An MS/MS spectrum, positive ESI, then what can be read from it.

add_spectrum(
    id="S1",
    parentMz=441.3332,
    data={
    135.119: (36, "C10H15+"),
    159.086: 54,
    161.133: (43, "C12H17+"),
    163.151: 47,
    173.136: 100,
    233.154: (38, "C15H21O2+"),
    261.184: (37, "C17H25O2+"),
    422.363: 35,
    425.341: 46,
    439.325: 53
}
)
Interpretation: Tentative composition C29H45O3+. This spectrum alone may not be enough to confirm it. Observed at 496 s.

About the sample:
Organism or sample type: Homo sapiens
MS platform: maXis
Sample metadata: material: rectal swab; clinical group: pregnant; method: C18 RP-UHPLC, positive, Bruker maXis Impact; treatment: after probiotic supplement
Dataset: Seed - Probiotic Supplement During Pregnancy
Tags: vaginal swabs, rectal swabs, urine, probiotic, pregnant
